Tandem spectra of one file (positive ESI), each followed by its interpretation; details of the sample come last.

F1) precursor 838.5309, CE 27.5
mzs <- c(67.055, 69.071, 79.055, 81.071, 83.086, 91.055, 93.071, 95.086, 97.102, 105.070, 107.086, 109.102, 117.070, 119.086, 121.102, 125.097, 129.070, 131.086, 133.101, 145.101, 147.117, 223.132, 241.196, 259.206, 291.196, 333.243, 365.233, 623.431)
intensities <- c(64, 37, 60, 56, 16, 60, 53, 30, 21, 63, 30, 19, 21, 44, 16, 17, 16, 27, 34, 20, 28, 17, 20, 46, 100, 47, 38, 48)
label <- c("C5H7+", "C5H9+", "C6H7+", "C6H9+", "C6H11+", "C7H7+", "C7H9+", "C7H11+", "C7H13+", "C8H9+", "C8H11+", "C8H13+", "C9H9+", "C9H11+", "C9H13+", "C8H13O+", "C10H9+", "C10H11+", "C10H13+", "C11H13+", "C11H15+", NA, "C18H25+", "C18H27O+", "C18H27O3+", "C21H33O3+", "C21H33O5+", NA)
Result: Best ion formula, uncertain: C45H76NO13+. Estimated probability 0.56.

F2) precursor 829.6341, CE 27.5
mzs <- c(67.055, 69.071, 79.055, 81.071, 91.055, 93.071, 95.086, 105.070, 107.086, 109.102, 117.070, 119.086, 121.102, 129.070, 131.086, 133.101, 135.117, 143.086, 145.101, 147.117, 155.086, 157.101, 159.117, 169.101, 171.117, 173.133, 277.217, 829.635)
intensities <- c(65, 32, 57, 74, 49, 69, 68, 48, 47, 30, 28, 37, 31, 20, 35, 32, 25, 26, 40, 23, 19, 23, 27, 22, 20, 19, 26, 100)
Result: Low-mass fragments fit 173.133 C13H17+, 171.117 C13H15+, 169.101 C13H13+, 159.117 C12H15+, 157.101 C12H13+, 155.086 C12H11+, 147.117 C11H15+, 145.101 C11H13+, 143.086 C11H11+, 135.117 C10H15+, 133.101 C10H13+, 131.086 C10H11+, 129.070 C10H9+, 121.102 C9H13+, 119.086 C9H11+, 117.070 C9H9+, 109.102 C8H13+, 107.086 C8H11+, 105.070 C8H9+, 95.086 C7H11+, 93.071 C7H9+, 91.055 C7H7+. No confident formula. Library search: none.

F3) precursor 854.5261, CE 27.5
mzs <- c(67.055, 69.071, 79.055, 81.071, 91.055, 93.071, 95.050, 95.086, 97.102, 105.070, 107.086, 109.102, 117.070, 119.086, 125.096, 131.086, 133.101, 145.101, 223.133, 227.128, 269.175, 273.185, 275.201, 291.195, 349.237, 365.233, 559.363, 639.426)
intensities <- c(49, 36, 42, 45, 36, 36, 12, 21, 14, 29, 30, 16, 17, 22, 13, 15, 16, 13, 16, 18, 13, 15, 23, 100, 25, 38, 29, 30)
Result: Low-mass fragments fit 145.101 C11H13+, 133.101 C10H13+, 131.086 C10H11+, 125.096 C8H13O+, 119.086 C9H11+, 117.070 C9H9+, 109.102 C8H13+, 107.086 C8H11+, 105.070 C8H9+, 97.102 C7H13+, 95.086 C7H11+, 95.050 C6H7O+, 93.071 C7H9+, 91.055 C7H7+. No confident formula. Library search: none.

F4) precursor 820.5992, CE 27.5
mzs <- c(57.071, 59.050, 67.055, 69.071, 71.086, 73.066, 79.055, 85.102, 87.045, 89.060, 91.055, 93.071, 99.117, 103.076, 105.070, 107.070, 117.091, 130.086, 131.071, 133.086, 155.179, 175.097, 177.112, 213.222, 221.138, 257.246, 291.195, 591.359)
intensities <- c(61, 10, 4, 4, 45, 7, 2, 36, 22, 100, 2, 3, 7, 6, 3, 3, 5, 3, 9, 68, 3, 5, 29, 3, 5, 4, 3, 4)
label <- c("C4H9+", "C3H7O+", "C5H7+", NA, "C5H11+", "C4H9O+", NA, "C6H13+", "C4H7O2+", "C4H9O2+", NA, NA, "C7H15+", "C5H11O2+", NA, NA, "C6H13O2+", NA, "C6H11O3+", "C6H13O3+", NA, "C8H15O4+", "C8H17O4+", NA, "C10H21O5+", NA, NA, "C26H55O14+")
Result: Ion C40H86NO15+, likely [M+NH4]+ of C40H82O15; structure open. Estimated probability 0.86.
Possible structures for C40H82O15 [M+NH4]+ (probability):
CCCCCCCCCCCCOCCOCCOCCOCCOCCOCCOCCOCCOCCOCCOCCOCCOCCOCCO 0.30
something else 0.70

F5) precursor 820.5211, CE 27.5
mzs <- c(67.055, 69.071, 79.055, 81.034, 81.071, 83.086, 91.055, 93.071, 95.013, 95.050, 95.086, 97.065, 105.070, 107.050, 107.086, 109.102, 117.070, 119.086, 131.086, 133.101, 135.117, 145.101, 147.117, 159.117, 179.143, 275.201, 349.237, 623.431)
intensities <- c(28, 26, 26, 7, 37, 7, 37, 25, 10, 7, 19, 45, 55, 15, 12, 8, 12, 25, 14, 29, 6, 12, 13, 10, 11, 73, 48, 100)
label <- c("C5H7+", "C5H9+", "C6H7+", "C5H5O+", "C6H9+", "C6H11+", "C7H7+", "C7H9+", "C5H3O2+", "C6H7O+", "C7H11+", "C6H9O+", "C8H9+", "C7H7O+", "C8H11+", "C8H13+", "C9H9+", "C9H11+", "C10H11+", "C10H13+", "C10H15+", "C11H13+", "C11H15+", "C12H15+", "C12H19O+", "C18H27O2+", "C21H33O4+", "C39H59O6+")
Result: Ion C45H74NO12+, likely [M+NH4]+ of C45H70O12; structure open. Estimated probability 0.87.
Possible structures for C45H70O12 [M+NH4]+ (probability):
arabidopside B, CCC=CCC1C(=O)C=CC1CCCCCCCC(=O)OCC(COC1OC(CO)C(O)C(O)C1O)OC(=O)CCCCCCCC1C=CC(=O)C1CC=CCC 0.49
something else 0.51

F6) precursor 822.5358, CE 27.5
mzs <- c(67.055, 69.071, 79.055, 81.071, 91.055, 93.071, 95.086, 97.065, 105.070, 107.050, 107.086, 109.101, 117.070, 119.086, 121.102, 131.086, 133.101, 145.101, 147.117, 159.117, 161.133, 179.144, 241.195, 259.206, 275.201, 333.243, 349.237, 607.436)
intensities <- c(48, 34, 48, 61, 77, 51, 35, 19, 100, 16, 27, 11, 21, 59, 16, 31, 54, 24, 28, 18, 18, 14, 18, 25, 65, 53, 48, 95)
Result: Low-mass fragments fit 161.133 C12H17+, 159.117 C12H15+, 147.117 C11H15+, 145.101 C11H13+, 133.101 C10H13+, 131.086 C10H11+, 121.102 C9H13+, 119.086 C9H11+, 117.070 C9H9+, 109.101 C8H13+, 107.086 C8H11+, 107.050 C7H7O+, 105.070 C8H9+, 97.065 C6H9O+, 95.086 C7H11+, 93.071 C7H9+, 91.055 C7H7+, 79.055 C6H7+. No confident formula. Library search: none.

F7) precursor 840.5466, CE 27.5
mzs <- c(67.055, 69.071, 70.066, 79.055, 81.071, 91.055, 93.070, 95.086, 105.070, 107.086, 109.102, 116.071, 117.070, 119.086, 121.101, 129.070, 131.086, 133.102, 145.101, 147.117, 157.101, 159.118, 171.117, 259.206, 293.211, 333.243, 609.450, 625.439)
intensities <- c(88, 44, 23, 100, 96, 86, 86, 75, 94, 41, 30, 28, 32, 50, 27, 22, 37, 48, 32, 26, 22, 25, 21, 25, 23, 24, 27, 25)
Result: Low-mass fragments fit 171.117 C13H15+, 159.118 C12H15+, 157.101 C12H13+, 147.117 C11H15+, 133.102 C10H13+, 131.086 C10H11+, 129.070 C10H9+, 121.101 C9H13+, 119.086 C9H11+, 117.070 C9H9+, 116.071 C5H10NO2+, 109.102 C8H13+, 107.086 C8H11+, 105.070 C8H9+, 95.086 C7H11+, 93.070 C7H9+, 91.055 C7H7+. No confident formula. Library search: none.

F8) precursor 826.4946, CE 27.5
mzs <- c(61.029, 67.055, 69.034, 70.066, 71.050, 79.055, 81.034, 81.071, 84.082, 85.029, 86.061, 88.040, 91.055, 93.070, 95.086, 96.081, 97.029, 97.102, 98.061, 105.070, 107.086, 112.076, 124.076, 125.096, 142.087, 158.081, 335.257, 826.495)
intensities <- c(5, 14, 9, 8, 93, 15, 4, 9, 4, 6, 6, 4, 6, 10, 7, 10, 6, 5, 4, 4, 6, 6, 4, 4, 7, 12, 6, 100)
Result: Low-mass fragments fit 158.081 C7H12NO3+, 142.087 C7H12NO2+, 112.076 C6H10NO+, 107.086 C8H11+, 97.102 C7H13+, 97.029 C5H5O2+, 96.081 C6H10N+, 95.086 C7H11+, 93.070 C7H9+, 91.055 C7H7+, 86.061 C4H8NO+, 85.029 C4H5O2+. No confident formula. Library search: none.

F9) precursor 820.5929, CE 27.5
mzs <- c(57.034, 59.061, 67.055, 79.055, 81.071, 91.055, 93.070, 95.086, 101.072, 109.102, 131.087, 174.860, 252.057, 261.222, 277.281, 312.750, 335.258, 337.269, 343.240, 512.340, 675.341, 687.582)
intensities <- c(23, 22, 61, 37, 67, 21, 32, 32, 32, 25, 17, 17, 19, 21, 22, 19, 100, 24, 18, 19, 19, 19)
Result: Low-mass fragments fit 109.102 C8H13+, 101.072 C4H9N2O+, 95.086 C7H11+, 93.070 C7H9+, 91.055 C7H7+, 59.061 C2H7N2+. No confident formula. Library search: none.

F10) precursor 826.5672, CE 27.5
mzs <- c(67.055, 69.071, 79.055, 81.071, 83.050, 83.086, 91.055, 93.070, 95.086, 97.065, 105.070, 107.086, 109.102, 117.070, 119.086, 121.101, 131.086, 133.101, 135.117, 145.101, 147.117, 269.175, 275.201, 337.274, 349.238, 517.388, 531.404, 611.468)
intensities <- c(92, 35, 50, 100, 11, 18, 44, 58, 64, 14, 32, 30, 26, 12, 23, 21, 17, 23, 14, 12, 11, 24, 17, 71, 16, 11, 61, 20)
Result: Low-mass fragments fit 147.117 C11H15+, 145.101 C11H13+, 135.117 C10H15+, 133.101 C10H13+, 131.086 C10H11+, 121.101 C9H13+, 119.086 C9H11+, 117.070 C9H9+, 109.102 C8H13+, 107.086 C8H11+, 105.070 C8H9+, 97.065 C6H9O+, 95.086 C7H11+, 93.070 C7H9+, 91.055 C7H7+, 83.086 C6H11+, 83.050 C5H7O+. No confident formula. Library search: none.

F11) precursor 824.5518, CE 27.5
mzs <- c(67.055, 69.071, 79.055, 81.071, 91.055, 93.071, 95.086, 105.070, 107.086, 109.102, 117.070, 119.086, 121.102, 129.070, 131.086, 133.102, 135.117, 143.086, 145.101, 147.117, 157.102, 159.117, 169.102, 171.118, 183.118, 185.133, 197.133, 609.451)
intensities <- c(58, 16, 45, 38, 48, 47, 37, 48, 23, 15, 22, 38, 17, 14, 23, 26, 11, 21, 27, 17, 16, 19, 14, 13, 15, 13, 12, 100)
label <- c("C5H7+", "C5H9+", "C6H7+", "C6H9+", "C7H7+", "C7H9+", "C7H11+", "C8H9+", "C8H11+", "C8H13+", "C9H9+", "C9H11+", "C9H13+", "C10H9+", "C10H11+", "C10H13+", "C10H15+", "C11H11+", "C11H13+", "C11H15+", "C12H13+", "C12H15+", "C13H13+", "C13H15+", "C14H15+", "C14H17+", "C15H17+", NA)
Result: Best ion formula, uncertain: C45H78NO12+. Estimated probability 0.51.

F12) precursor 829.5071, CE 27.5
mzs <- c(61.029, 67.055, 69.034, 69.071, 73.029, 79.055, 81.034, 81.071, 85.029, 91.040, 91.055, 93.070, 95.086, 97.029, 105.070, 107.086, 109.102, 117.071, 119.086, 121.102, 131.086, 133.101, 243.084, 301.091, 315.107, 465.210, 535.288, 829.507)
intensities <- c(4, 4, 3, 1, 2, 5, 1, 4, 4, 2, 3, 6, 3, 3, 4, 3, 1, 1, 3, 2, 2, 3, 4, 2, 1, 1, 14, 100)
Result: Low-mass fragments fit 133.101 C10H13+, 131.086 C10H11+, 121.102 C9H13+, 119.086 C9H11+, 117.071 C9H9+, 109.102 C8H13+, 107.086 C8H11+, 105.070 C8H9+, 97.029 C5H5O2+, 95.086 C7H11+, 93.070 C7H9+, 91.055 C7H7+, 91.040 C3H7O3+. No confident formula. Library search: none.

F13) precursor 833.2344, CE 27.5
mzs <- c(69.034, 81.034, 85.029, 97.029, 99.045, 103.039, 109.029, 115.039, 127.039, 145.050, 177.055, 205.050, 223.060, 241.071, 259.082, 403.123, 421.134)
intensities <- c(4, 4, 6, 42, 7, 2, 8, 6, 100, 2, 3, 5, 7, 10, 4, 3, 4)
label <- c(NA, "C5H5O+", "C4H5O2+", "C5H5O2+", "C5H7O2+", NA, "C6H5O2+", "C5H7O3+", "C6H7O3+", NA, NA, "C11H9O4+", "C11H11O5+", "C11H13O6+", "C11H15O7+", NA, NA)
Result: Best ion formula, uncertain: C35H45O23+. Estimated probability 0.59.

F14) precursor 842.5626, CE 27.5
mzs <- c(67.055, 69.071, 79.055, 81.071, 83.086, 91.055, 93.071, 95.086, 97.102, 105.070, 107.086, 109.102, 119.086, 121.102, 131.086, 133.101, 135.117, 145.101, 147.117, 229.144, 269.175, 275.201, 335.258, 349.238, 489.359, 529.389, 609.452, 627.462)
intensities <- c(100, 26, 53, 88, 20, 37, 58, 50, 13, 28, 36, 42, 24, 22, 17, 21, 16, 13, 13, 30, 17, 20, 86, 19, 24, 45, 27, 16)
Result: Low-mass fragments fit 147.117 C11H15+, 145.101 C11H13+, 135.117 C10H15+, 133.101 C10H13+, 131.086 C10H11+, 121.102 C9H13+, 119.086 C9H11+, 109.102 C8H13+, 107.086 C8H11+, 105.070 C8H9+, 97.102 C7H13+, 95.086 C7H11+, 93.071 C7H9+, 91.055 C7H7+. No confident formula. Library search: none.

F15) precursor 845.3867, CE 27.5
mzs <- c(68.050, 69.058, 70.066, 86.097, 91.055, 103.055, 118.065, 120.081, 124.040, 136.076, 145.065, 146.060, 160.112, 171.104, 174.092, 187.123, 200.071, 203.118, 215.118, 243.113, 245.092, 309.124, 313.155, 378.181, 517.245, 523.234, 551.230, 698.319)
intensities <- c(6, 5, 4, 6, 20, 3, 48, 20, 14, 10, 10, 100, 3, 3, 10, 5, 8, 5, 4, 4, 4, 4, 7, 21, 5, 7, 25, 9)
label <- c("C4H6N+", NA, "C4H8N+", "C5H12N+", "C7H7+", NA, "C8H8N+", "C8H10N+", "C6H6NO2+", "C8H10NO+", "C10H9O+", "C9H8NO+", NA, NA, "C11H12NO+", "C12H15N2+", "C12H10NO2+", "C12H15N2O+", NA, NA, "C13H13N2O3+", "C18H17N2O3+", "C18H21N2O3+", NA, NA, NA, NA, "C38H44N5O8+")
Result: Ion C47H53N6O9+, likely [M+H]+ of C47H52N6O9; structure open. Estimated probability 0.77.

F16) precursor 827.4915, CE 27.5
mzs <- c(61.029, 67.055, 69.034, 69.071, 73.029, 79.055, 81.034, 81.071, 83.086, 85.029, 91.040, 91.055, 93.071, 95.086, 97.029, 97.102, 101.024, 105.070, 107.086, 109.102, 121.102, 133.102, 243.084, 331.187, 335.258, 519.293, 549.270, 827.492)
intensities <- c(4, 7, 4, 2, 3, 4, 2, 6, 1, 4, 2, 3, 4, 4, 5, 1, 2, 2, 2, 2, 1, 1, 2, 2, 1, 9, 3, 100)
label <- c("C2H5O2+", "C5H7+", "C4H5O+", "C5H9+", "C3H5O2+", "C6H7+", "C5H5O+", "C6H9+", "C6H11+", "C4H5O2+", "C3H7O3+", "C7H7+", "C7H9+", "C7H11+", "C5H5O2+", "C7H13+", "C4H5O3+", "C8H9+", "C8H11+", "C8H13+", "C9H13+", "C10H13+", "C9H16NaO6+", NA, "C21H35O3+", "C27H44NaO8+", NA, "precursor")
Result: Ion C45H72NaO12+, likely [M+Na]+ of C45H72O12; structure open. Estimated probability 0.78.

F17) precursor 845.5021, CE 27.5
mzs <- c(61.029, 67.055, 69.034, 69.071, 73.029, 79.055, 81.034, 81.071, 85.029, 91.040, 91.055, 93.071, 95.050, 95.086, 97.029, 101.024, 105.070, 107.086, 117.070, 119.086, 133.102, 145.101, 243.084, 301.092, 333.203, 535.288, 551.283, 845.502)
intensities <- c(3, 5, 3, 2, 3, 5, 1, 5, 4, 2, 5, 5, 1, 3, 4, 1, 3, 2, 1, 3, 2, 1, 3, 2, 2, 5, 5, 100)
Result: Low-mass fragments fit 145.101 C11H13+, 133.102 C10H13+, 119.086 C9H11+, 117.070 C9H9+, 107.086 C8H11+, 105.070 C8H9+, 101.024 C4H5O3+, 97.029 C5H5O2+, 95.086 C7H11+, 91.055 C7H7+, 91.040 C3H7O3+. No confident formula. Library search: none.

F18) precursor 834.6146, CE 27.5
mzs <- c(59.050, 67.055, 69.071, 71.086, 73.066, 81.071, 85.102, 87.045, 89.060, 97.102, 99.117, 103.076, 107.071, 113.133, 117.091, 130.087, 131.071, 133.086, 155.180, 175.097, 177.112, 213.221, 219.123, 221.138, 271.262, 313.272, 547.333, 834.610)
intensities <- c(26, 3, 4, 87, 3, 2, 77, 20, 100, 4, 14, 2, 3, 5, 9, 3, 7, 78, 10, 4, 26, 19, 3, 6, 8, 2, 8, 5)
label <- c("C3H7O+", NA, "C5H9+", "C5H11+", NA, NA, "C6H13+", "C4H7O2+", "C4H9O2+", NA, "C7H15+", NA, NA, "C8H17+", "C6H13O2+", NA, "C6H11O3+", "C6H13O3+", "C11H23+", "C8H15O4+", "C8H17O4+", "C14H29O+", NA, "C10H21O5+", NA, NA, "C24H51O13+", "precursor")
Result: Tentatively CCCCCCCCCCCCCOCCOCCOCCOCCOCCOCCOCCOCCOCCOCCOCCOCCOCCOCCO or a related isomer (C41H84O15, [M+NH4]+). Class: Organooxygen compounds. Estimated probability 0.52.
Possible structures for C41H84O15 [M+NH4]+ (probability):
CCCCCCCCCCCCCOCCOCCOCCOCCOCCOCCOCCOCCOCCOCCOCCOCCOCCOCCO 0.15
CCCCCCCCCCOCC(C)OCC(C)OCC(C)OCCOCCOCCOCCOCCOCCOCCOCCOCCOCCOCCO (in silico) 0.10
something else 0.75

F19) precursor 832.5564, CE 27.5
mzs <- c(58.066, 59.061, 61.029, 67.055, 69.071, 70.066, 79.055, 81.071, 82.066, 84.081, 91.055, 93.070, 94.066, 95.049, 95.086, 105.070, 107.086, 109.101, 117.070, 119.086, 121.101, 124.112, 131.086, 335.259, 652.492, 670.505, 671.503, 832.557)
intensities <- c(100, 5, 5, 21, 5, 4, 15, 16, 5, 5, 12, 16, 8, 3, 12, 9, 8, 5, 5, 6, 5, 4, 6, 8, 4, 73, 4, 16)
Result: Neutral losses: C6H10O5 to 670.505. Low-mass fragments fit 131.086 C10H11+, 121.101 C9H13+, 119.086 C9H11+, 109.101 C8H13+, 107.086 C8H11+, 105.070 C8H9+, 95.086 C7H11+, 94.066 C6H8N+, 93.070 C7H9+, 91.055 C7H7+. No confident formula. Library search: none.

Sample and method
Species named by the depositors: Pterocarpus macrocarpus
Acquired on: Q Exactive
Project: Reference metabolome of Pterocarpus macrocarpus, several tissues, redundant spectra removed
